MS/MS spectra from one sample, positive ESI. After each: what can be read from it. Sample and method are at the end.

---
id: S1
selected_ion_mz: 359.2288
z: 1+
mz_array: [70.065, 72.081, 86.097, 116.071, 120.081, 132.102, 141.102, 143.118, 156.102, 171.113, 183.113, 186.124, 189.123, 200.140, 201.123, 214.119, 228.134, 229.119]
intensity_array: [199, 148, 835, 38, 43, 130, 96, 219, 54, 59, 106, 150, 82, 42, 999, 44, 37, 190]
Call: Tentatively Asn-Ile-Leu, CCC(C)C(NC(=O)C(N)CC(N)=O)C(=O)NC(CC(C)C)C(=O)O or a related isomer (C16H30N4O5, [M+H]+). Class: Polypeptides. RT = 2.3 min.
Annotated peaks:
70.065 = C4H8N+
72.081 = C4H10N+
86.097 = C5H12N+
132.102 = C6H14NO2+
141.102 = C7H13N2O+
143.118 = C7H15N2O+
156.102 = C8H14NO2+
171.113 = C8H15N2O2+
183.113 = C9H15N2O2+
186.124 = C8H16N3O2+
189.123 = C8H17N2O3+
200.140 = C9H18N3O2+
201.123 = C9H17N2O3+
214.119 = C9H16N3O3+
229.119 = C10H17N2O4+

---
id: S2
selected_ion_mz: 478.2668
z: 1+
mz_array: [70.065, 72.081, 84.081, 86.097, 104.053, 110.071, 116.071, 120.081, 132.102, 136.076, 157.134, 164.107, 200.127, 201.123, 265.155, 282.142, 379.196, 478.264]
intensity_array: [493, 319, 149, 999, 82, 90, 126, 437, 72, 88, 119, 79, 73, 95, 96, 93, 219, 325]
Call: Likely formula C23H35N5O6 ([M+H]+, ion C23H36N5O6+). This scan alone may not settle the call. RT = 2.3 min.
Annotated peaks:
70.065 = C4H8N+
72.081 = C4H10N+
84.081 = C5H10N+
86.097 = C5H12N+
110.071 = C5H8N3+
116.071 = C5H10NO2+
132.102 = C6H14NO2+
136.076 = C8H10NO+
157.134 = C8H17N2O+
164.107 = C10H14NO+
200.127 = C10H18NO3+
201.123 = C9H17N2O3+
265.155 = C14H21N2O3+
282.142 = C8H20N5O6+
379.196 = C18H27N4O5+ loss of C5H9NO
478.264 = C23H36N5O6+ precursor
Possible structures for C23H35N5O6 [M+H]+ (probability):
CC(C)CC(NC(=O)C(CCC(N)=O)NC(=O)C(C)NC(=O)C(N)Cc1ccccc1)C(=O)O (in silico): 0.11
other: 0.89

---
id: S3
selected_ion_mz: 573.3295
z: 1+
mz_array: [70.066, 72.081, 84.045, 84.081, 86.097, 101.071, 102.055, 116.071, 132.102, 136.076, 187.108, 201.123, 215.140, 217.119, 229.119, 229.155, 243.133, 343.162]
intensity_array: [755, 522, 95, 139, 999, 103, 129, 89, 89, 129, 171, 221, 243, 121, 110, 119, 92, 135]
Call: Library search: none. No confident formula. By mass alone: 116.071 C5H10NO2+, 102.055 C4H8NO2+, 101.071 C4H9N2O+, 86.097 C5H12N+, 84.081 C5H10N+, 84.045 C4H6NO+, 72.081 C4H10N+, 70.066 C4H8N+. Commonly read as 86.097 (leucine or isoleucine immonium), 70.066 (proline immonium), though other structures fit. RT = 2.4 min

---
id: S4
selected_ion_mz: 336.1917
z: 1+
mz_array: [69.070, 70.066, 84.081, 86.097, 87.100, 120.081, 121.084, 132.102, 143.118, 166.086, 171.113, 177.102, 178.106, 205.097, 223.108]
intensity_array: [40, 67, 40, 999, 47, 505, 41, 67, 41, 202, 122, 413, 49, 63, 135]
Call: Tentatively Ile-Gly-Phe, CCC(C)C(N)C(=O)NCC(=O)NC(Cc1ccccc1)C(=O)O or a related isomer (C17H25N3O4, [M+H]+). Class: Polypeptides. RT = 2.4 min.
Annotated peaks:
69.070 = C5H9+
70.066 = C4H8N+
84.081 = C5H10N+
86.097 = C5H12N+
132.102 = C6H14NO2+
143.118 = C7H15N2O+
166.086 = C9H12NO2+
171.113 = C8H15N2O2+
177.102 = C10H13N2O+
205.097 = C11H13N2O2+
223.108 = C11H15N2O3+
Possible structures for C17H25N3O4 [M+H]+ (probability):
Ile-Gly-Phe, CCC(C)C(N)C(=O)NCC(=O)NC(Cc1ccccc1)C(=O)O: 0.60
Leu-Gly-Phe, CC(C)CC(N)C(=O)NCC(=O)NC(Cc1ccccc1)C(=O)O: 0.15
other: 0.25

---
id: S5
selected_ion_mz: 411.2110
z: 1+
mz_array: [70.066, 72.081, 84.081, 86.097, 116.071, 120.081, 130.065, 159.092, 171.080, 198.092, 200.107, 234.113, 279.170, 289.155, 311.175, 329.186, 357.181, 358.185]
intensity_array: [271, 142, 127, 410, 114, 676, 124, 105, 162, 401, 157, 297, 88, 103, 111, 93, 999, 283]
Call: Likely formula C20H30N2O7 ([M+H]+, ion C20H31N2O7+). RT = 2.4 min.
Annotated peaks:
70.066 = C4H8N+
72.081 = C4H10N+
84.081 = C5H10N+
86.097 = C5H12N+
116.071 = C5H10NO2+
130.065 = C9H8N+
159.092 = C10H11N2+
171.080 = C12H11O+
198.092 = C13H12NO+
200.107 = C13H14NO+
234.113 = C13H16NO3+
279.170 = C15H23N2O3+
289.155 = C16H21N2O3+
311.175 = C19H23N2O2+
329.186 = C19H25N2O3+ loss of CH6O4
357.181 = C20H25N2O4+ loss of 3 H2O

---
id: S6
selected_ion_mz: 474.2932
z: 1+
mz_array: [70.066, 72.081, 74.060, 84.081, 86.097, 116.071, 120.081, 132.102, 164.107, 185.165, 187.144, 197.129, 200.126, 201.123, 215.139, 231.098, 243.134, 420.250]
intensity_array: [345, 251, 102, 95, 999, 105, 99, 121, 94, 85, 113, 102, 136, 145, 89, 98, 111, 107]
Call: Tentative composition C21H40N5O7+. This scan alone may not settle the call. RT = 2.4 min.
Annotated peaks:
70.066 = C4H8N+
72.081 = C4H10N+
74.060 = C3H8NO+
84.081 = C5H10N+
86.097 = C5H12N+
116.071 = C5H10NO2+
132.102 = C6H14NO2+
164.107 = C10H14NO+
185.165 = C10H21N2O+
187.144 = C9H19N2O2+
197.129 = C10H17N2O2+
201.123 = C9H17N2O3+
215.139 = C10H19N2O3+
231.098 = C9H15N2O5+
243.134 = C11H19N2O4+

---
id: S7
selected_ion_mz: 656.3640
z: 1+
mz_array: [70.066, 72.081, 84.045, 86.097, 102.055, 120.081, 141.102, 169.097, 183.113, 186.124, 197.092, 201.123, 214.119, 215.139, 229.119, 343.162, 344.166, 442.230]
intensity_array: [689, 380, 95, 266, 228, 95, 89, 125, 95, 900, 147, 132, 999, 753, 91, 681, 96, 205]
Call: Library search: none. No confident formula. By mass alone: 102.055 C4H8NO2+, 86.097 C5H12N+, 84.045 C4H6NO+, 72.081 C4H10N+, 70.066 C4H8N+. Commonly read as 86.097 (leucine or isoleucine immonium), 70.066 (proline immonium), though other structures fit. RT = 2.4 min

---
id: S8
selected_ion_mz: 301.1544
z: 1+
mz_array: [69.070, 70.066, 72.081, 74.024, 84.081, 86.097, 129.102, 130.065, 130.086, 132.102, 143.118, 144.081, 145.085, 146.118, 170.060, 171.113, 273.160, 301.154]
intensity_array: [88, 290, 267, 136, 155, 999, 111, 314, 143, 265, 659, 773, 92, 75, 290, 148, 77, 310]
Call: Tentative composition C17H21N2O3+. This scan alone may not settle the call. RT = 2.4 min.
Annotated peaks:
69.070 = C5H9+
70.066 = C4H8N+
72.081 = C4H10N+
74.024 = C2H4NO2+
84.081 = C5H10N+
86.097 = C5H12N+
129.102 = C6H13N2O+
130.065 = C9H8N+
130.086 = C6H12NO2+
132.102 = C6H14NO2+
143.118 = C7H15N2O+
144.081 = C10H10N+
146.118 = C7H16NO2+
170.060 = C11H8NO+
171.113 = C8H15N2O2+
273.160 = C16H21N2O2+ loss of CO
301.154 = C17H21N2O3+ precursor

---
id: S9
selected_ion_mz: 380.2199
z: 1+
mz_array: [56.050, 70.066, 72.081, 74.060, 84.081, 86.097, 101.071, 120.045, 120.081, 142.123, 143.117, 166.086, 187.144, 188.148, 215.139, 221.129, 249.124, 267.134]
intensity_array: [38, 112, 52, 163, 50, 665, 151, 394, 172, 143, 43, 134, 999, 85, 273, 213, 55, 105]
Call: Tentatively Thr-Ile-Phe, CCC(C)C(NC(=O)C(N)C(C)O)C(=O)NC(Cc1ccccc1)C(=O)O or a related isomer (C19H29N3O5, [M+H]+). Class: Polypeptides. RT = 2.4 min.
Annotated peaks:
70.066 = C4H8N+
72.081 = C4H10N+
74.060 = C3H8NO+
84.081 = C5H10N+
86.097 = C5H12N+
101.071 = C4H9N2O+
120.045 = C7H6NO+
142.123 = C8H16NO+
143.117 = C7H15N2O+
166.086 = C9H12NO2+
187.144 = C9H19N2O2+
215.139 = C10H19N2O3+
221.129 = C12H17N2O2+
249.124 = C13H17N2O3+
267.134 = C13H19N2O4+
Possible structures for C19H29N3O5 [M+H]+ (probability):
Ile-Thr-Phe, CCC(C)C(N)C(=O)NC(C(=O)NC(Cc1ccccc1)C(=O)O)C(C)O: 0.30
Leu-Thr-Phe, CC(C)CC(N)C(=O)NC(C(=O)NC(Cc1ccccc1)C(=O)O)C(C)O: 0.08
Thr-Ile-Phe, CCC(C)C(NC(=O)C(N)C(C)O)C(=O)NC(Cc1ccccc1)C(=O)O: 0.03
other: 0.59

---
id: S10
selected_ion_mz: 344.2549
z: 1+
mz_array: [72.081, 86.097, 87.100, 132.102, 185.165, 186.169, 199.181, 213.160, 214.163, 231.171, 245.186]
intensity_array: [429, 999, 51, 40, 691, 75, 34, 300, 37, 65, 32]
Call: Tentatively Val-Leu-Ile, CCC(C)C(NC(=O)C(CC(C)C)NC(=O)C(N)C(C)C)C(=O)O or a related isomer (C17H33N3O4, [M+H]+). Class: Polypeptides. RT = 2.4 min.
Annotated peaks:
72.081 = C4H10N+
86.097 = C5H12N+
185.165 = C10H21N2O+
213.160 = C11H21N2O2+
231.171 = C11H23N2O3+
Possible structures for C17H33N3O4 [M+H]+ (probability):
Val-Ile-Ile, CCC(C)C(NC(=O)C(NC(=O)C(N)C(C)C)C(C)CC)C(=O)O: 0.06
Val-Ile-Leu, CCC(C)C(NC(=O)C(N)C(C)C)C(=O)NC(CC(C)C)C(=O)O: 0.04
Val-Leu-Ile, CCC(C)C(NC(=O)C(CC(C)C)NC(=O)C(N)C(C)C)C(=O)O: 0.03
other: 0.87

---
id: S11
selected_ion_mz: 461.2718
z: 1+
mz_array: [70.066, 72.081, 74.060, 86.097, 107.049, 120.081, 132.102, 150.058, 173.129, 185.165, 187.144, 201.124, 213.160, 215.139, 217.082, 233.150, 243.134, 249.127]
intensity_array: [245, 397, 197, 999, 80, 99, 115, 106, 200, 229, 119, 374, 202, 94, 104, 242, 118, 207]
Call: Tentative composition C22H38N4NaO5+. This spectrum alone may not be enough to confirm it. RT = 2.4 min.
Annotated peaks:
70.066 = C4H8N+
72.081 = C4H10N+
74.060 = C3H8NO+
86.097 = C5H12N+
107.049 = C7H7O+
132.102 = C6H14NO2+
173.129 = C8H17N2O2+
185.165 = C10H21N2O+
187.144 = C9H19N2O2+
201.124 = C9H17N2O3+
213.160 = C11H21N2O2+
233.150 = C10H21N2O4+

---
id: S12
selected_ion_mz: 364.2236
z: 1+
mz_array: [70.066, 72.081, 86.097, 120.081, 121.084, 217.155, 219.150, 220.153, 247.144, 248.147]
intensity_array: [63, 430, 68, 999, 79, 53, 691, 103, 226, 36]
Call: Tentatively Val-Phe-Val, CC(C)C(N)C(=O)NC(Cc1ccccc1)C(=O)NC(C(=O)O)C(C)C or a related isomer (C19H29N3O4, [M+H]+). Class: Polypeptides. RT = 2.4 min.
Annotated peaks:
70.066 = C4H8N+
72.081 = C4H10N+
86.097 = C5H12N+
217.155 = C10H21N2O3+
219.150 = C13H19N2O+
247.144 = C14H19N2O2+
Possible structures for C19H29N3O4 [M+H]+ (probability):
Phe-Val-Val, CC(C)C(NC(=O)C(NC(=O)C(N)Cc1ccccc1)C(C)C)C(=O)O: 0.30
Val-Phe-Val, CC(C)C(N)C(=O)NC(Cc1ccccc1)C(=O)NC(C(=O)O)C(C)C: 0.05
other: 0.65

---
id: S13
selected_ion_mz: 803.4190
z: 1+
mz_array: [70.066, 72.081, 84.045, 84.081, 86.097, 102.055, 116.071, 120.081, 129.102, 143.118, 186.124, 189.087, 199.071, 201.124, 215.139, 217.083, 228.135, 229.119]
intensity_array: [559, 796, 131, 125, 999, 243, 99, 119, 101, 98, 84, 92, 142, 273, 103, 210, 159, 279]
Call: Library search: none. No confident formula. By mass alone: 116.071 C5H10NO2+, 102.055 C4H8NO2+, 86.097 C5H12N+, 84.081 C5H10N+, 84.045 C4H6NO+, 72.081 C4H10N+, 70.066 C4H8N+. Commonly read as 86.097 (leucine or isoleucine immonium), 70.066 (proline immonium), though other structures fit. RT = 2.4 min

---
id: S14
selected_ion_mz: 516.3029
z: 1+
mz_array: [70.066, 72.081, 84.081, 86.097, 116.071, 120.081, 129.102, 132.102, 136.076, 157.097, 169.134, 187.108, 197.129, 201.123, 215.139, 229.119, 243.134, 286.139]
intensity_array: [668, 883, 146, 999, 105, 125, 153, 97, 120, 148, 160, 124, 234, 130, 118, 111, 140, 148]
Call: Likely formula C23H41N5O8 ([M+H]+, ion C23H42N5O8+). RT = 2.4 min.
Annotated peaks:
70.066 = C4H8N+
72.081 = C4H10N+
84.081 = C5H10N+
86.097 = C5H12N+
116.071 = C5H10NO2+
129.102 = C6H13N2O+
132.102 = C6H14NO2+
136.076 = C8H10NO+
157.097 = C7H13N2O2+
169.134 = C9H17N2O+
187.108 = C8H15N2O3+
197.129 = C10H17N2O2+
201.123 = C9H17N2O3+
215.139 = C10H19N2O3+
229.119 = C10H17N2O4+
243.134 = C11H19N2O4+
286.139 = C12H20N3O5+

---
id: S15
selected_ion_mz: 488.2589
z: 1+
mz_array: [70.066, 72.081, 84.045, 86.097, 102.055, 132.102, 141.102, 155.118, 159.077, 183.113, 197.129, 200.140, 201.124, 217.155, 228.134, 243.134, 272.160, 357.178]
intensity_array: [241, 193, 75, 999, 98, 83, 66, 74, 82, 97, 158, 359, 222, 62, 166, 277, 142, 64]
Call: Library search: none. No confident formula. By mass alone: 102.055 C4H8NO2+, 86.097 C5H12N+, 84.045 C4H6NO+, 72.081 C4H10N+, 70.066 C4H8N+. Commonly read as 86.097 (leucine or isoleucine immonium), 70.066 (proline immonium), though other structures fit. RT = 2.4 min

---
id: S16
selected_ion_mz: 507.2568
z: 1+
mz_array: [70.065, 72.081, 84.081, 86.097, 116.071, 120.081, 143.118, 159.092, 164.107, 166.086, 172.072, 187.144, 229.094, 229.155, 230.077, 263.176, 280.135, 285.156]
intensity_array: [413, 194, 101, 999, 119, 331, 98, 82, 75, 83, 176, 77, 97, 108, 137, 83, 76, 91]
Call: Tentative composition C23H35N6O7+. RT = 2.4 min.
Annotated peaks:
70.065 = C4H8N+
72.081 = C4H10N+
84.081 = C5H10N+
86.097 = C5H12N+
116.071 = C5H10NO2+
143.118 = C7H15N2O+
159.092 = C10H11N2+
164.107 = C10H14NO+
166.086 = C9H12NO2+
172.072 = C6H10N3O3+
187.144 = C9H19N2O2+
229.094 = C8H13N4O4+
229.155 = C11H21N2O3+
230.077 = C8H12N3O5+
263.176 = C15H23N2O2+
280.135 = C18H18NO2+
285.156 = C12H21N4O4+

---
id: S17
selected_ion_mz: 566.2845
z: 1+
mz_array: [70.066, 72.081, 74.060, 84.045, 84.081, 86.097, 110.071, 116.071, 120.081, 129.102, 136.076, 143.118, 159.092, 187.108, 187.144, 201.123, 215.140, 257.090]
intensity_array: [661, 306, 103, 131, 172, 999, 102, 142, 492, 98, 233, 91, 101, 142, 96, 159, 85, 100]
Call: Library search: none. No confident formula. By mass alone: 159.092 C10H11N2+, 116.071 C5H10NO2+, 86.097 C5H12N+, 84.081 C5H10N+, 84.045 C4H6NO+, 74.060 C3H8NO+, 72.081 C4H10N+, 70.066 C4H8N+. Commonly read as 86.097 (leucine or isoleucine immonium), 84.081 (lysine or pipecolate immonium), 70.066 (proline immonium), though other structures fit. RT = 2.4 min

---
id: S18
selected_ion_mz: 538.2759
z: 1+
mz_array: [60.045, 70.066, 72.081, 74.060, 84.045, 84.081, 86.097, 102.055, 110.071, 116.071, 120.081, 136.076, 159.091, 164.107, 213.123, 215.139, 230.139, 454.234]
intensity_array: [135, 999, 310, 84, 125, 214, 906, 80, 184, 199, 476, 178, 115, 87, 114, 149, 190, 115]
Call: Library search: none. No confident formula. By mass alone: 159.091 C10H11N2+, 116.071 C5H10NO2+, 102.055 C4H8NO2+, 86.097 C5H12N+, 84.081 C5H10N+, 84.045 C4H6NO+, 74.060 C3H8NO+, 72.081 C4H10N+, 70.066 C4H8N+, 60.045 C2H6NO+. Commonly read as 86.097 (leucine or isoleucine immonium), 84.081 (lysine or pipecolate immonium), 70.066 (proline immonium), though other structures fit. RT = 2.4 min

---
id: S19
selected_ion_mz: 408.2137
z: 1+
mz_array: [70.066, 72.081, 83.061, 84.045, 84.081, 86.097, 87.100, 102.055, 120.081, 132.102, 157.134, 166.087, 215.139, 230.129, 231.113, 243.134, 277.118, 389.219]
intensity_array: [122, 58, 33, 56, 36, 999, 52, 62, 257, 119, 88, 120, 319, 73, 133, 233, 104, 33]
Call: Tentatively Ile-Glu-Phe, CCC(C)C(N)C(=O)NC(CCC(=O)O)C(=O)NC(Cc1ccccc1)C(=O)O or a related isomer (C20H29N3O6, [M+H]+). RT = 2.4 min.
Annotated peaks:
70.066 = C4H8N+
72.081 = C4H10N+
84.045 = C4H6NO+
86.097 = C5H12N+
102.055 = C4H8NO2+
132.102 = C6H14NO2+
157.134 = C8H17N2O+
166.087 = C9H12NO2+
215.139 = C10H19N2O3+
230.129 = C13H16N3O+
231.113 = C13H15N2O2+
243.134 = C11H19N2O4+
277.118 = C14H17N2O4+
Possible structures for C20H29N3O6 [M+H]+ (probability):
Ile-Glu-Phe, CCC(C)C(N)C(=O)NC(CCC(=O)O)C(=O)NC(Cc1ccccc1)C(=O)O: 0.34
Leu-Glu-Phe, CC(C)CC(N)C(=O)NC(CCC(=O)O)C(=O)NC(Cc1ccccc1)C(=O)O: 0.09
Glu-Ile-Phe, CCC(C)C(NC(=O)C(N)CCC(=O)O)C(=O)NC(Cc1ccccc1)C(=O)O: 0.04
other: 0.53

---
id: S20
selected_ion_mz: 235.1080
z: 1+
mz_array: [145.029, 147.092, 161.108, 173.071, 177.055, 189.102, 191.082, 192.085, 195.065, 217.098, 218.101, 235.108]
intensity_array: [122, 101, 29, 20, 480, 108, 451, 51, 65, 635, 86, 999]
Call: [M+H]+ of C12H14N2O3; best candidate, uncertain: 4-(2-hydroxyethyl)-6,7-dimethyl-1H-quinoxaline-2,3-dione, Cc1cc2[nH]c(=O)c(=O)n(CCO)c2cc1C. RT = 2.4 min.
Annotated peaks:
145.029 = C9H5O2+ loss of C3H10N2O
147.092 = C9H11N2+ loss of C3H4O3
161.108 = C10H13N2+ loss of C2H2O3
177.055 = C10H9O3+ loss of C2H6N2
189.102 = C11H13N2O+ loss of CH2O2
191.082 = C10H11N2O2+ loss of C2H4O
217.098 = C12H13N2O2+ loss of H2O
235.108 = C12H15N2O3+ precursor
Possible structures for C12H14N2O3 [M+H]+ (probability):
4-(2-hydroxyethyl)-6,7-dimethyl-1H-quinoxaline-2,3-dione, Cc1cc2[nH]c(=O)c(=O)n(CCO)c2cc1C: 0.60
6-methyl-4-morpholin-4-yl-1H-furo[3,4-c]pyridin-3-one, Cc1cc2c(c(N3CCOCC3)n1)C(=O)OC2: 0.06
other: 0.34

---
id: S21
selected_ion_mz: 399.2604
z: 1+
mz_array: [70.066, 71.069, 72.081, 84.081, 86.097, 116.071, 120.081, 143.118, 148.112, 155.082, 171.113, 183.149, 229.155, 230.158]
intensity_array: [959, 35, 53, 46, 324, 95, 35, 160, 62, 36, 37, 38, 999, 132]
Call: Tentatively CCC(C)C(NC(=O)C1CCCN1C(=O)C(NC(=O)C(C)N)C(C)C)C(=O)O or a related isomer (C19H34N4O5, [M+H]+). RT = 2.4 min.
Annotated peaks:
70.066 = C4H8N+
72.081 = C4H10N+
84.081 = C5H10N+
86.097 = C5H12N+
116.071 = C5H10NO2+
143.118 = C7H15N2O+
148.112 = C10H14N+
229.155 = C11H21N2O3+
Possible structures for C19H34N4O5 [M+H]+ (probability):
CCC(C)C(NC(=O)C1CCCN1C(=O)C(NC(=O)C(C)N)C(C)C)C(=O)O: 0.36
CC(C)CC(NC(=O)C1CCCN1C(=O)C(NC(=O)C(C)N)C(C)C)C(=O)O (in silico): 0.03
other: 0.61

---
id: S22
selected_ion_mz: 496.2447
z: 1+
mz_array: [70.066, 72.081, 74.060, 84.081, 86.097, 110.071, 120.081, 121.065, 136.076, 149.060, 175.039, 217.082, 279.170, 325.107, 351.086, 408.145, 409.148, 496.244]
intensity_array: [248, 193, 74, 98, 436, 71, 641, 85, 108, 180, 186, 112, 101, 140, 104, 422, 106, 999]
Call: Tentative composition C27H34N3O6+. RT = 2.5 min.
Annotated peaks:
70.066 = C4H8N+
72.081 = C4H10N+
74.060 = C3H8NO+
84.081 = C5H10N+
86.097 = C5H12N+
110.071 = C5H8N3+
121.065 = C8H9O+
136.076 = C8H10NO+
149.060 = C9H9O2+
175.039 = C10H7O3+
217.082 = C8H13N2O5+
279.170 = C15H23N2O3+
325.107 = C19H17O5+
351.086 = C20H15O6+
408.145 = C23H22NO6+ loss of C4H12N2
496.244 = C27H34N3O6+ precursor
Possible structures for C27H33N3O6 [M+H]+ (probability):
COc1c2ccc(c1OC)Oc1cc(ccc1O)C=CC(=O)NCCCNCCCCNC(=O)C=C2: 0.09
COc1cc2cc(OC)c1C=CC(=O)NCCCCNCCCNC(=O)C=Cc1ccc(O)c(c1)O2: 0.05
COc1cc2ccc1Oc1cc(cc(OC)c1O)C=CC(=O)NCCCCNCCCNC(=O)C=C2 (in silico): 0.04
other: 0.82

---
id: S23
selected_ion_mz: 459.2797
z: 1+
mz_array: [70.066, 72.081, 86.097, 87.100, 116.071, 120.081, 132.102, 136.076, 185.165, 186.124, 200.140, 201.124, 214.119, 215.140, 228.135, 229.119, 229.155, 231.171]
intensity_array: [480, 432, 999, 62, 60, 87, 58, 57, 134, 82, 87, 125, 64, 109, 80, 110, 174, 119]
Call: Tentative composition C21H39N4O7+. RT = 2.5 min.
Annotated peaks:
70.066 = C4H8N+
72.081 = C4H10N+
86.097 = C5H12N+
116.071 = C5H10NO2+
132.102 = C6H14NO2+
136.076 = C8H10NO+
185.165 = C10H21N2O+
186.124 = C8H16N3O2+
200.140 = C9H18N3O2+
201.124 = C9H17N2O3+
214.119 = C9H16N3O3+
215.140 = C10H19N2O3+
228.135 = C10H18N3O3+
229.119 = C10H17N2O4+
229.155 = C11H21N2O3+
231.171 = C11H23N2O3+

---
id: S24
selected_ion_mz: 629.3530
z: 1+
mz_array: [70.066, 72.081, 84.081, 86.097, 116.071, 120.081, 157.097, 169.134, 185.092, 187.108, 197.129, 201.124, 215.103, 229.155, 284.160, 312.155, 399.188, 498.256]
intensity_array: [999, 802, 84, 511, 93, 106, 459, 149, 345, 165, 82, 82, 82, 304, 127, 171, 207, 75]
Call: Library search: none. No confident formula. By mass alone: 116.071 C5H10NO2+, 86.097 C5H12N+, 84.081 C5H10N+, 72.081 C4H10N+, 70.066 C4H8N+. Commonly read as 86.097 (leucine or isoleucine immonium), 70.066 (proline immonium), though other structures fit. RT = 2.5 min

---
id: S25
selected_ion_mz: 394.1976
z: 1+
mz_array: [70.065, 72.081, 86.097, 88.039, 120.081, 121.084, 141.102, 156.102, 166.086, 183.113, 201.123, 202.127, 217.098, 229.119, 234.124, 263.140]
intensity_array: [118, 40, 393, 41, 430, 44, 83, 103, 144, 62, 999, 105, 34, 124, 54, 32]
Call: Tentatively Asp-Ile-Phe, CCC(C)C(NC(=O)C(N)CC(=O)O)C(=O)NC(Cc1ccccc1)C(=O)O or a related isomer (C19H27N3O6, [M+H]+). Class: Polypeptides. RT = 2.5 min.
Annotated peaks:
70.065 = C4H8N+
86.097 = C5H12N+
88.039 = C3H6NO2+
141.102 = C7H13N2O+
156.102 = C8H14NO2+
166.086 = C9H12NO2+
183.113 = C9H15N2O2+
201.123 = C9H17N2O3+
229.119 = C10H17N2O4+
234.124 = C12H16N3O2+
Possible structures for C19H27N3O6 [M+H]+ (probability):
Asp-Ile-Phe, CCC(C)C(NC(=O)C(N)CC(=O)O)C(=O)NC(Cc1ccccc1)C(=O)O: 0.51
Asp-Leu-Phe, CC(C)CC(NC(=O)C(N)CC(=O)O)C(=O)NC(Cc1ccccc1)C(=O)O: 0.07
other: 0.42

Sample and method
Species: Mus musculus
Instrument: Q Exactive
Preparation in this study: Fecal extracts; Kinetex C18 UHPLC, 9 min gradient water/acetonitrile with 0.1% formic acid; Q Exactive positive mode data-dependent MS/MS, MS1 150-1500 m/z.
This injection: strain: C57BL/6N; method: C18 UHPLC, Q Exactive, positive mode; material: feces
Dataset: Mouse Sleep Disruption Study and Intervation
Keywords: Sleep Disruption
